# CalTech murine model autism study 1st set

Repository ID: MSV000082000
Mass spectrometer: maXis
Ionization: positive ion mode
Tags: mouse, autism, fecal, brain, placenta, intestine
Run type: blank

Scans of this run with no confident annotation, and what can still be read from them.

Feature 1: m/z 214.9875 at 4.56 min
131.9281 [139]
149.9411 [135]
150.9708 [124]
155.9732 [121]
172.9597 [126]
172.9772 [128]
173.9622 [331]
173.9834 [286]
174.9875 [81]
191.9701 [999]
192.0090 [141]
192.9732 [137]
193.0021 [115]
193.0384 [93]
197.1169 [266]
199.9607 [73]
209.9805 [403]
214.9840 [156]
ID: Losses from the precursor: C2H2O to 172.9772, CH2O2 + H2O to 150.9708.

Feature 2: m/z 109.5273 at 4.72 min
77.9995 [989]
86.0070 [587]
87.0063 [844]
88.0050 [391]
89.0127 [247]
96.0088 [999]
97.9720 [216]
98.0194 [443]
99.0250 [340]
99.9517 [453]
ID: Unknown.

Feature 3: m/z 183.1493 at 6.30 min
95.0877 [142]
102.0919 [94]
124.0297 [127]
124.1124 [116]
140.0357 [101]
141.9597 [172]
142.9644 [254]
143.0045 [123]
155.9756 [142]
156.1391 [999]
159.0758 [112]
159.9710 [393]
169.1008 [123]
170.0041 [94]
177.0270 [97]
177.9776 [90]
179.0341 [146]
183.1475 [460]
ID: Best ion formula, uncertain: C10H19N2O+. Much of the strong signal is not assigned to this ion.

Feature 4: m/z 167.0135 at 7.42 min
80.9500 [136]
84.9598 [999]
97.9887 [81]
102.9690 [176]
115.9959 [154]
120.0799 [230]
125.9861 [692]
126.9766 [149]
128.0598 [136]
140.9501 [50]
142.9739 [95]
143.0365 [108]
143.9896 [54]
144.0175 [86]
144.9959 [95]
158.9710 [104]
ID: Probably not a sample metabolite as such: calcium adduct ion, CaC5H7N2O2+. A better scan would help confirm this. Confidence 0.71.

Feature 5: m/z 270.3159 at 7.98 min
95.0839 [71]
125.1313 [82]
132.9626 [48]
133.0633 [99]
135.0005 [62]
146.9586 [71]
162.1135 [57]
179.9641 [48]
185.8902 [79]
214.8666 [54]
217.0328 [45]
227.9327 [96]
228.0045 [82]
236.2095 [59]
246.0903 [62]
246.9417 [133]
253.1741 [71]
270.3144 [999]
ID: Best ion formula, uncertain: C18H40N+. A better scan would help confirm this.

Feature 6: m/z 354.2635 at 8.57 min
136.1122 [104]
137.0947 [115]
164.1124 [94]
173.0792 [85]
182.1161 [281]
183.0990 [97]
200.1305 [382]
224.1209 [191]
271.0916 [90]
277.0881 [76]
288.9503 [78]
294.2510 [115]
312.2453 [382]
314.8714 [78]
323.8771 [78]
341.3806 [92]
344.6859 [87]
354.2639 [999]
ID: Best ion formula, uncertain: C20H36NO4+.

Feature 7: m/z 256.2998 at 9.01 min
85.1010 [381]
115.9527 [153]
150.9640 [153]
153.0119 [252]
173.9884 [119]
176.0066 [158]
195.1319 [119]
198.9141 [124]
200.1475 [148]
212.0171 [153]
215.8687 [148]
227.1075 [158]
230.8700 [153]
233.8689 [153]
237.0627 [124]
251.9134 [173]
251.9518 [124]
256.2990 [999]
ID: Best ion formula, uncertain: C17H38N+. Much of the strong signal is not assigned to this ion.

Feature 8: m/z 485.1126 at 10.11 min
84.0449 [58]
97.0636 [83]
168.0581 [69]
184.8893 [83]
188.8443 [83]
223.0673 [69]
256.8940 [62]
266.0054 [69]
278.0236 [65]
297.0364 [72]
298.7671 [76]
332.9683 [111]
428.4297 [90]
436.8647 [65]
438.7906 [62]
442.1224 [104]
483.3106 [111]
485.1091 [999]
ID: Best ion formula, uncertain: C23H21F3N2NaO3S+. This ion alone may not settle the call.

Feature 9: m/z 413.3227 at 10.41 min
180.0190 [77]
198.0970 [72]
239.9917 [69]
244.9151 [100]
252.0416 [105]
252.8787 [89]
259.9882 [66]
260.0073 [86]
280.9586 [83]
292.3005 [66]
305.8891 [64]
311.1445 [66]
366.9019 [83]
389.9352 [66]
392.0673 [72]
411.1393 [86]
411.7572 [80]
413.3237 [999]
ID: Best ion formula, uncertain: C22H46NaO5+. This ion alone may not settle the call.

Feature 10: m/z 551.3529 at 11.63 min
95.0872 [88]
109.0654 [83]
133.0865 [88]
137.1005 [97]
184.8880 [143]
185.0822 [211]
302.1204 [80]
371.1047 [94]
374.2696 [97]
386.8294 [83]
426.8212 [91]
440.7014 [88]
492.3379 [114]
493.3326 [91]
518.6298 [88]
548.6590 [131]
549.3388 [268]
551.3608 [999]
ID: Unknown.

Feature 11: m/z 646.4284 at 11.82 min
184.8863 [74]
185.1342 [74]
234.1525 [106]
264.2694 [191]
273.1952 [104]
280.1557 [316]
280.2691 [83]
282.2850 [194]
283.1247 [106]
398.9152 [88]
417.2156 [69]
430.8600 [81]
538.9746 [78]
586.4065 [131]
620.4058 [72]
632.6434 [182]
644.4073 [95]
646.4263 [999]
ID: Losses from the precursor: C2H4O2 to 586.4065.

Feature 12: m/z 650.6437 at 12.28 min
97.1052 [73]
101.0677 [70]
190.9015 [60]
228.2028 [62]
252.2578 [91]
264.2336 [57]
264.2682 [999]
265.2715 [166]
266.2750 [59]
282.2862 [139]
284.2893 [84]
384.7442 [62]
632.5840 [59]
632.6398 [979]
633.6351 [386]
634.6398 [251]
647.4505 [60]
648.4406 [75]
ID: Probably Cer 42:1;O2, C42H83NO3, as [M+H]+.

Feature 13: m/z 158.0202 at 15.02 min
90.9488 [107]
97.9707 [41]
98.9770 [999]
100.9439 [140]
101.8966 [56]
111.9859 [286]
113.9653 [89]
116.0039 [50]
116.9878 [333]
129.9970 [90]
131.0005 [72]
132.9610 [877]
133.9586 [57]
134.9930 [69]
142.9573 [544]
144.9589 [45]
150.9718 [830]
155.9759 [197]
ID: Likely inorganic or metal-containing ion. Confidence 0.80.
